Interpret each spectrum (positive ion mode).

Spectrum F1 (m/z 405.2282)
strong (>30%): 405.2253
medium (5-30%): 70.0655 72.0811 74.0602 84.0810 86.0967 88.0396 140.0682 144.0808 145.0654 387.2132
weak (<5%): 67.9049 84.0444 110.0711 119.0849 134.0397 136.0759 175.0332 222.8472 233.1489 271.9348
Best ion formula, uncertain: C24H29N4O2+. Estimated probability 0.61. Retention 82 s.
Peak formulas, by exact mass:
  m/z 70.0655 C4H8N+
  m/z 72.0811 C4H10N+
  m/z 74.0602 C3H8NO+
  m/z 84.0444 C4H6NO+
  m/z 84.0810 C5H10N+
  m/z 86.0967 C5H12N+
  m/z 88.0396 C3H6NO2+
  m/z 110.0711 C5H8N3+
  m/z 119.0849 C9H11+
  m/z 136.0759 C8H10NO+
  m/z 140.0682 C5H8N4O+•
  m/z 144.0808 C10H10N+
  m/z 145.0654 C10H9O+
  m/z 405.2253 precursor

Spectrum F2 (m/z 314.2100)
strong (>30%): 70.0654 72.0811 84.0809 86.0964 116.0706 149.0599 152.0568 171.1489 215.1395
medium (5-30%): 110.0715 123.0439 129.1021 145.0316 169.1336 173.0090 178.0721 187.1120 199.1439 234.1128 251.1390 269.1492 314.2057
C15H28N3O4+; most likely C15H27N3O4 as [M+H]+. No structure assigned. Estimated probability 0.73. Retention 79 s.
Peak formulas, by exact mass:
  m/z 70.0654 C4H8N+
  m/z 72.0811 C4H10N+
  m/z 84.0809 C5H10N+
  m/z 86.0964 C5H12N+
  m/z 110.0715 C5H8N3+
  m/z 116.0706 C5H10NO2+
  m/z 123.0439 C7H7O2+
  m/z 129.1021 C6H13N2O+
  m/z 149.0599 C9H9O2+
  m/z 152.0568 C7H8N2O2+•
  m/z 169.1336 C9H17N2O+
  m/z 171.1489 C9H19N2O+
  m/z 187.1120 C13H15O+
  m/z 199.1439 C10H19N2O2+
  m/z 215.1395 C10H19N2O3+ loss of C5H9NO
  m/z 251.1390 C13H19N2O3+ loss of C2H9NO
  m/z 269.1492 C13H21N2O4+ loss of C2H7N
  m/z 314.2057 precursor

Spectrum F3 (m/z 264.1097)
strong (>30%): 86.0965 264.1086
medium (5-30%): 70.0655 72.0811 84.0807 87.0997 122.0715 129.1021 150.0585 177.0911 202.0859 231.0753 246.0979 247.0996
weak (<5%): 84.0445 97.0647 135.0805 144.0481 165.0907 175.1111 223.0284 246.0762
Best ion formula, uncertain: C11H14N5O3+. This scan alone may not settle the call. Retention 77 s.

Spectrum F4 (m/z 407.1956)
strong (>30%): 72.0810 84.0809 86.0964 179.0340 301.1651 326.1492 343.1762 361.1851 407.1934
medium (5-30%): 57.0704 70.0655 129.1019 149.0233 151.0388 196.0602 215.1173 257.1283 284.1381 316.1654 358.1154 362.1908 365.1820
Fragments with one fitting formula: 86.0964 C5H12N+, 84.0809 C5H10N+, 72.0810 C4H10N+, 70.0655 C4H8N+, 57.0704 C4H9+. Formula: undetermined. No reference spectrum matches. Retention 77 s.

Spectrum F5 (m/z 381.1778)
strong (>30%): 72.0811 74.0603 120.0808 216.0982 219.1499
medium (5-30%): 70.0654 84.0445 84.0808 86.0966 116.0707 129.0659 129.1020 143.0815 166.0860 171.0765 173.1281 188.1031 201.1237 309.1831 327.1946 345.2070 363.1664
[M+H]+ of C17H24N4O6; a weak lead is Asn-Thr-Phe, CC(O)C(NC(=O)C(N)CC(N)=O)C(=O)NC(Cc1ccccc1)C(=O)O or something close to it. This scan alone may not settle the call. Estimated probability 0.56. Retention 79 s.
Structure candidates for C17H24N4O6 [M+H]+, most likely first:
  0.56 Asn-Thr-Phe, CC(O)C(NC(=O)C(N)CC(N)=O)C(=O)NC(Cc1ccccc1)C(=O)O
  0.44 not listed
Peak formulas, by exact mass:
  m/z 70.0654 C4H8N+
  m/z 72.0811 C4H10N+
  m/z 74.0603 C3H8NO+
  m/z 84.0445 C4H6NO+
  m/z 84.0808 C5H10N+
  m/z 86.0966 C5H12N+
  m/z 116.0707 C5H10NO2+
  m/z 120.0808 C8H10N+
  m/z 129.0659 C5H9N2O2+
  m/z 129.1020 C6H13N2O+
  m/z 143.0815 C6H11N2O2+
  m/z 166.0860 C9H12NO2+
  m/z 171.0765 C7H11N2O3+
  m/z 173.1281 C8H17N2O2+
  m/z 188.1031 C7H14N3O3+
  m/z 201.1237 C9H17N2O3+
  m/z 216.0982 C8H14N3O4+
  m/z 219.1499 C13H19N2O+
  m/z 309.1831 C16H25N2O4+ loss of CN2O2
  m/z 363.1664 C17H23N4O5+ loss of H2O

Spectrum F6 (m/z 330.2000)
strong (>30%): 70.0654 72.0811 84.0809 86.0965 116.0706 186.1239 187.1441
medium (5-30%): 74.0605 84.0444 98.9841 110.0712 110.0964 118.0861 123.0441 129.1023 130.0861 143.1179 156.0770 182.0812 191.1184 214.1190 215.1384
C15H28N3O5+; most likely C15H27N3O5 as [M+H]+. No structure assigned. Class: Carboxylic acids and derivatives. Estimated probability 0.96. Retention 81 s.
Structure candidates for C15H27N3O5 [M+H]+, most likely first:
  0.10 Thr-Ile-Pro, CCC(C)C(NC(=O)C(N)C(C)O)C(=O)N1CCCC1C(=O)O
  0.07 Thr-Leu-Pro, CC(C)CC(NC(=O)C(N)C(C)O)C(=O)N1CCCC1C(=O)O
  0.83 not listed
Peak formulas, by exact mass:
  m/z 70.0654 C4H8N+
  m/z 72.0811 C4H10N+
  m/z 74.0605 C3H8NO+
  m/z 84.0444 C4H6NO+
  m/z 84.0809 C5H10N+
  m/z 86.0965 C5H12N+
  m/z 110.0712 C5H8N3+
  m/z 110.0964 C7H12N+
  m/z 116.0706 C5H10NO2+
  m/z 118.0861 C5H12NO2+
  m/z 123.0441 C7H7O2+
  m/z 129.1023 C6H13N2O+
  m/z 130.0861 C6H12NO2+
  m/z 143.1179 C7H15N2O+
  m/z 156.0770 C6H10N3O2+
  m/z 182.0812 C9H12NO3+
  m/z 186.1239 C8H16N3O2+
  m/z 187.1441 C9H19N2O2+
  m/z 214.1190 C9H16N3O3+
  m/z 215.1384 C10H19N2O3+

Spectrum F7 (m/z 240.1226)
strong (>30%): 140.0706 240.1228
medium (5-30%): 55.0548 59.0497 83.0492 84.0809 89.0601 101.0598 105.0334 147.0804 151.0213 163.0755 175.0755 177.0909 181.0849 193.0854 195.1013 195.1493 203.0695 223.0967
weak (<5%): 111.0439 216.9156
Best ion formula, uncertain: C12H18NO4+. Estimated probability 0.68. Retention 74 s.
Peak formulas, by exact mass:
  m/z 55.0548 C4H7+
  m/z 59.0497 C3H7O+
  m/z 83.0492 C5H7O+
  m/z 84.0809 C5H10N+
  m/z 89.0601 C4H9O2+
  m/z 101.0598 C5H9O2+
  m/z 105.0334 C7H5O+
  m/z 111.0439 C6H7O2+
  m/z 140.0706 C7H10NO2+
  m/z 147.0804 C10H11O+ loss of C2H7NO3
  m/z 163.0755 C10H11O2+ loss of C2H7NO2
  m/z 175.0755 C11H11O2+ loss of CH7NO2
  m/z 177.0909 C11H13O2+ loss of CH5NO2
  m/z 181.0849 C10H13O3+ loss of C2H5NO
  m/z 193.0854 C11H13O3+ loss of CH5NO
  m/z 195.1013 C11H15O3+ loss of CH3NO
  m/z 223.0967 C12H15O4+ loss of NH3
  m/z 240.1228 precursor

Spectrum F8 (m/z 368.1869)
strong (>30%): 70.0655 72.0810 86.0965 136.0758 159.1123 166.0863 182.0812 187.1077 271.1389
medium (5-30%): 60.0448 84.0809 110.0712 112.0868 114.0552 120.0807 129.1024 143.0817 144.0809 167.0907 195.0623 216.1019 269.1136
Fragments with one fitting formula: 144.0809 C10H10N+, 120.0807 C8H10N+, 114.0552 C5H8NO2+, 86.0965 C5H12N+, 84.0809 C5H10N+, 72.0810 C4H10N+, 70.0655 C4H8N+, 60.0448 C2H6NO+. Formula: undetermined. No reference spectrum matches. Retention 81 s.

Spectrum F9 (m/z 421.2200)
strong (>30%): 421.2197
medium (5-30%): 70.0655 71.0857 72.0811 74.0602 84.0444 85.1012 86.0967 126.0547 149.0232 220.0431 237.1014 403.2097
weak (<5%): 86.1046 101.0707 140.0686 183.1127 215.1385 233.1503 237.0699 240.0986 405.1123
Neutral losses: H2O to 403.2097. Fragments with one fitting formula: 101.0707 C4H9N2O+, 86.0967 C5H12N+, 85.1012 C6H13+, 84.0444 C4H6NO+, 74.0602 C3H8NO+, 72.0811 C4H10N+, 71.0857 C5H11+, 70.0655 C4H8N+. Formula: undetermined. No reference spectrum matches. Retention 77 s.

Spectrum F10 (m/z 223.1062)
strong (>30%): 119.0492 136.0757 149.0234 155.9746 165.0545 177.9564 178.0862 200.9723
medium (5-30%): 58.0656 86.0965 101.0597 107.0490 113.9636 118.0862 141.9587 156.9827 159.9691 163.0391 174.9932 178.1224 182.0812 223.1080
[M+H]+ of C11H14N2O3; a weak lead is Glycyl-phenylalanine, NCC(=O)NC(Cc1ccccc1)C(=O)O or something close to it. This scan alone may not settle the call. Estimated probability 0.52. Retention 76 s.
Structure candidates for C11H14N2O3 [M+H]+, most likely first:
  0.52 Glycyl-phenylalanine, NCC(=O)NC(Cc1ccccc1)C(=O)O
  0.48 not listed
Peak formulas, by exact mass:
  m/z 58.0656 C3H8N+
  m/z 86.0965 C5H12N+
  m/z 101.0597 C5H9O2+
  m/z 107.0490 C7H7O+
  m/z 118.0862 C5H12NO2+
  m/z 119.0492 C8H7O+
  m/z 136.0757 C8H10NO+ loss of C3H5NO2
  m/z 149.0234 C8H5O3+ loss of C3H10N2
  m/z 163.0391 C9H7O3+ loss of C2H8N2
  m/z 165.0545 C9H9O3+ loss of C2H6N2
  m/z 178.0862 C10H12NO2+ loss of CH3NO
  m/z 182.0812 C9H12NO3+ loss of C2H3N
  m/z 223.1080 precursor

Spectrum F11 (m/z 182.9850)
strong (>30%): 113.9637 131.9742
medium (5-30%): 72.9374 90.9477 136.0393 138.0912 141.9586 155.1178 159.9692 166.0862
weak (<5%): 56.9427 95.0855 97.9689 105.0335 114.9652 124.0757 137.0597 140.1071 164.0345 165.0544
Likely inorganic or metal-containing ion. Estimated probability 0.80. Retention 75 s.

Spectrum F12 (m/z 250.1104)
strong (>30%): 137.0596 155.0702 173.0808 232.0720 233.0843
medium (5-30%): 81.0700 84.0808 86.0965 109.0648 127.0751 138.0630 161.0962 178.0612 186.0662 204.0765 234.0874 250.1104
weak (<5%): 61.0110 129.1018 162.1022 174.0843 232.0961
C10H20NO4S+; most likely C10H16O4S as [M+NH4]+. No structure assigned. Estimated probability 0.81. Retention 76 s.
Peak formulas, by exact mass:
  m/z 81.0700 C6H9+
  m/z 109.0648 C7H9O+
  m/z 127.0751 C7H11O2+
  m/z 137.0596 C8H9O2+
  m/z 155.0702 C8H11O3+ loss of C2H9NOS
  m/z 173.0808 C8H13O4+ loss of C2H7NS
  m/z 233.0843 C10H17O4S+ loss of NH3
  m/z 250.1104 precursor

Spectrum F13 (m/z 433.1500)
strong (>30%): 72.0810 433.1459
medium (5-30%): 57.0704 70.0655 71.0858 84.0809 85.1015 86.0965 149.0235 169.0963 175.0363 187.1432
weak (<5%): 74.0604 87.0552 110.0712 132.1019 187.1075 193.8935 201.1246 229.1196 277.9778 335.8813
Fragments with one fitting formula: 87.0552 C3H7N2O+, 86.0965 C5H12N+, 85.1015 C6H13+, 84.0809 C5H10N+, 74.0604 C3H8NO+, 72.0810 C4H10N+, 71.0858 C5H11+, 70.0655 C4H8N+, 57.0704 C4H9+. Tentative formulas, best first: C23H21N4O5+ (93% of fragment height). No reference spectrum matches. Retention 78 s.

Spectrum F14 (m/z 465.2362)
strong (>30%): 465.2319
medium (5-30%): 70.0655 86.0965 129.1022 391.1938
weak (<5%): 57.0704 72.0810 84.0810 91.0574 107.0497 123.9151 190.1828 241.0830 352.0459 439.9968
Fragments with one fitting formula: 86.0965 C5H12N+, 84.0810 C5H10N+, 72.0810 C4H10N+, 70.0655 C4H8N+, 57.0704 C4H9+. Formula: undetermined. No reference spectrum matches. Retention 75 s.

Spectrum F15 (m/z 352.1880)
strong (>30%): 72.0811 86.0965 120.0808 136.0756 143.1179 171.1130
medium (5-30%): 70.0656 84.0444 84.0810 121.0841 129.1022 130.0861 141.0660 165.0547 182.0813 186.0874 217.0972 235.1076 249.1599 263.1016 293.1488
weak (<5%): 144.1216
[M+H]+ of C17H25N3O5; a weak lead is Val-Ala-Tyr, CC(NC(=O)C(N)C(C)C)C(=O)NC(Cc1ccc(O)cc1)C(=O)O or something close to it. Estimated probability 0.52. Retention 79 s.
Structure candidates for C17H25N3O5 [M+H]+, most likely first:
  0.36 Val-Ala-Tyr, CC(NC(=O)C(N)C(C)C)C(=O)NC(Cc1ccc(O)cc1)C(=O)O
  0.03 Ala-Val-Tyr, CC(N)C(=O)NC(C(=O)NC(Cc1ccc(O)cc1)C(=O)O)C(C)C
  0.61 not listed
Peak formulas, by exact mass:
  m/z 70.0656 C4H8N+
  m/z 72.0811 C4H10N+
  m/z 84.0444 C4H6NO+
  m/z 84.0810 C5H10N+
  m/z 86.0965 C5H12N+
  m/z 120.0808 C8H10N+
  m/z 129.1022 C6H13N2O+
  m/z 130.0861 C6H12NO2+
  m/z 136.0756 C8H10NO+
  m/z 141.0660 C6H9N2O2+
  m/z 143.1179 C7H15N2O+
  m/z 165.0547 C9H9O3+
  m/z 171.1130 C8H15N2O2+
  m/z 182.0813 C9H12NO3+
  m/z 186.0874 C7H12N3O3+
  m/z 217.0972 C12H13N2O2+
  m/z 235.1076 C12H15N2O3+
  m/z 249.1599 C14H21N2O2+
  m/z 263.1016 C13H15N2O4+ loss of C4H11NO
  m/z 293.1488 C15H21N2O4+ loss of C2H5NO

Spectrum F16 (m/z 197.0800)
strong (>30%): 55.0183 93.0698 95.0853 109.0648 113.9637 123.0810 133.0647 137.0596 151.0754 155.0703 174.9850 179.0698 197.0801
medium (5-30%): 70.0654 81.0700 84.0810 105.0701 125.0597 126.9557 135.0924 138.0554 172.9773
Neutral losses: H2O to 179.0698, CH2O2 to 151.0754, C2H4O2 to 137.0596, CH2O2 + H2O to 133.0647. Fragments with one fitting formula: 105.0701 C8H9+, 95.0853 C7H11+, 93.0698 C7H9+, 81.0700 C6H9+, 55.0183 C3H3O+. Formula: undetermined. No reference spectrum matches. Retention 80 s.

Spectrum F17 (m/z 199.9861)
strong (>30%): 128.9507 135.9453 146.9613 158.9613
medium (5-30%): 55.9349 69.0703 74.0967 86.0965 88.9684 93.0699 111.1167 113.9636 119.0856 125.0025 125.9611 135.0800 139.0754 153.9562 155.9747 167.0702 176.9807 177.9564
Reads as iron adduct ion (FeC3H9N2O3Na+). This scan alone may not settle the call. Estimated probability 0.94. Retention 79 s.

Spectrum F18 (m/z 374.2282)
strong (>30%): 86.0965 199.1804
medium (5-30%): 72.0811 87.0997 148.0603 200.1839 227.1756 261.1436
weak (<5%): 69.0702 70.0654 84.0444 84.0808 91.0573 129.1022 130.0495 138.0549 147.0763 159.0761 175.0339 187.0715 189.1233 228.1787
[M+H]+ of C17H31N3O6; a weak lead is Ile-Ile-Glu, CCC(C)C(N)C(=O)NC(C(=O)NC(CCC(=O)O)C(=O)O)C(C)CC or something close to it. Estimated probability 0.51. Retention 77 s.
Structure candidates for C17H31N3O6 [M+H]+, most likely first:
  0.16 Ile-Ile-Glu, CCC(C)C(N)C(=O)NC(C(=O)NC(CCC(=O)O)C(=O)O)C(C)CC
  0.10 Leu-Leu-Glu, CC(C)CC(N)C(=O)NC(CC(C)C)C(=O)NC(CCC(=O)O)C(=O)O
  0.07 Ile-Leu-Glu, CCC(C)C(N)C(=O)NC(CC(C)C)C(=O)NC(CCC(=O)O)C(=O)O
  0.05 Leu-Ile-Glu, CCC(C)C(NC(=O)C(N)CC(C)C)C(=O)NC(CCC(=O)O)C(=O)O
  0.62 not listed
Peak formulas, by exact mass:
  m/z 72.0811 C4H10N+
  m/z 86.0965 C5H12N+
  m/z 147.0763 C5H11N2O3+
  m/z 148.0603 C5H10NO4+
  m/z 199.1804 C11H23N2O+
  m/z 227.1756 C12H23N2O2+
  m/z 261.1436 C11H21N2O5+

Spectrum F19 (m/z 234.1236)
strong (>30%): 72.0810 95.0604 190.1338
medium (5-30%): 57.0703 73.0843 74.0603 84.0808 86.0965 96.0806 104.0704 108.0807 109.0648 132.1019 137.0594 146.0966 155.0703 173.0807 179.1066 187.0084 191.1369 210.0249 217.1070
C12H16N3O2+; most likely C12H15N3O2 as [M+H]+. No structure assigned. Estimated probability 0.72. Retention 75 s.
Structure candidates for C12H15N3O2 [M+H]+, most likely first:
  0.36 Cc1ccc(C)n1C(Cc1cnc[nH]1)C(=O)O
  0.64 not listed
Peak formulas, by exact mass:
  m/z 57.0703 C4H9+
  m/z 72.0810 C4H10N+
  m/z 74.0603 C3H8NO+
  m/z 84.0808 C5H10N+
  m/z 86.0965 C5H12N+
  m/z 95.0604 C5H7N2+
  m/z 96.0806 C6H10N+
  m/z 104.0704 C4H10NO2+
  m/z 108.0807 C7H10N+
  m/z 109.0648 C7H9O+
  m/z 137.0594 C8H9O2+ loss of C4H7N3
  m/z 146.0966 C10H12N+ loss of C2H4N2O2
  m/z 179.1066 C11H15O2+ loss of CHN3
  m/z 190.1338 C11H16N3+ loss of CO2

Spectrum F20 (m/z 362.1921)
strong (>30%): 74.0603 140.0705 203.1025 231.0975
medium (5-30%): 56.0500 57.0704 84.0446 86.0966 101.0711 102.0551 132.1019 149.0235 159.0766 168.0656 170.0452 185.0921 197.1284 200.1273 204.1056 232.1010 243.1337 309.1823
[M+H]+ of C15H27N3O7; a weak lead is Thr-Glu-Ile, CCC(C)C(NC(=O)C(CCC(=O)O)NC(=O)C(N)C(C)O)C(=O)O or something close to it. Class: Polypeptides. Estimated probability 0.51. Retention 78 s.
Structure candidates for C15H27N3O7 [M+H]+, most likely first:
  0.25 Thr-Glu-Leu, CC(C)CC(NC(=O)C(CCC(=O)O)NC(=O)C(N)C(C)O)C(=O)O
  0.09 Thr-Glu-Ile, CCC(C)C(NC(=O)C(CCC(=O)O)NC(=O)C(N)C(C)O)C(=O)O
  0.66 not listed
Peak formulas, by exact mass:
  m/z 56.0500 C3H6N+
  m/z 57.0704 C4H9+
  m/z 74.0603 C3H8NO+
  m/z 84.0446 C4H6NO+
  m/z 86.0966 C5H12N+
  m/z 101.0711 C4H9N2O+
  m/z 102.0551 C4H8NO2+
  m/z 132.1019 C6H14NO2+
  m/z 140.0705 C7H10NO2+
  m/z 149.0235 C8H5O3+
  m/z 159.0766 C6H11N2O3+
  m/z 168.0656 C8H10NO3+
  m/z 170.0452 C7H8NO4+
  m/z 185.0921 C8H13N2O3+
  m/z 197.1284 C10H17N2O2+
  m/z 200.1273 C10H18NO3+
  m/z 203.1025 C8H15N2O4+
  m/z 231.0975 C9H15N2O5+
  m/z 243.1337 C11H19N2O4+

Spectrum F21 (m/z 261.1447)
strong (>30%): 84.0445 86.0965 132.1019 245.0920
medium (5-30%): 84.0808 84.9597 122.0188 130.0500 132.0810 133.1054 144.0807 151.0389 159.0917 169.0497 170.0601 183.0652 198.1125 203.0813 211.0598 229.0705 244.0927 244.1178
[M+H]+ of C11H20N2O5; a weak lead is gamma-Glutamylleucine, CC(C)CC(NC(=O)CCC(N)C(=O)O)C(=O)O or something close to it. Estimated probability 0.50. Retention 74 s.
Structure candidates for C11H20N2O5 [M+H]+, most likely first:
  0.50 gamma-Glutamylleucine, CC(C)CC(NC(=O)CCC(N)C(=O)O)C(=O)O
  0.05 gamma-Glu-Ile, CCC(C)C(NC(=O)CCC(N)C(=O)O)C(=O)O
  0.45 not listed
Peak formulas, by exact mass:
  m/z 84.0445 C4H6NO+
  m/z 84.0808 C5H10N+
  m/z 86.0965 C5H12N+
  m/z 130.0500 C5H8NO3+
  m/z 132.0810 C9H10N+
  m/z 132.1019 C6H14NO2+
  m/z 144.0807 C10H10N+
  m/z 151.0389 C8H7O3+
  m/z 159.0917 C10H11N2+
  m/z 169.0497 C8H9O4+ loss of C3H12N2O
  m/z 183.0652 C9H11O4+ loss of C2H10N2O
  m/z 198.1125 C10H16NO3+ loss of CH5NO2
  m/z 244.1178 C11H18NO5+ loss of NH3

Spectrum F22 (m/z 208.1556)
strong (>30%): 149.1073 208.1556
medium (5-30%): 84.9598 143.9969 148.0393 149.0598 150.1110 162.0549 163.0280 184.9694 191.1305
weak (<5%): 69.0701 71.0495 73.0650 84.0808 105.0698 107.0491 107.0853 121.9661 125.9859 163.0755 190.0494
Best ion formula, uncertain: C10H18N5+. The call may need more than this one scan. Estimated probability 0.70. Retention 74 s.
Structure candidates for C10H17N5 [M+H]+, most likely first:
  0.10 2-[4-(pyridin-2-ylamino)butyl]guanidine, NC(N)=NCCCCNc1ccccn1
  0.90 not listed
Peak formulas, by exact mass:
  m/z 149.1073 C9H13N2+ loss of CH5N3
  m/z 191.1305 C10H15N4+ loss of NH3
  m/z 208.1556 precursor

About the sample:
Source: Rattus norvegicus
Mass spectrometer: Q Exactive
Study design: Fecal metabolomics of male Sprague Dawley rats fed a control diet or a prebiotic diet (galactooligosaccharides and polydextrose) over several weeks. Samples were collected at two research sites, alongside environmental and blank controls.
Material: feces
Study: ONR RatStudy
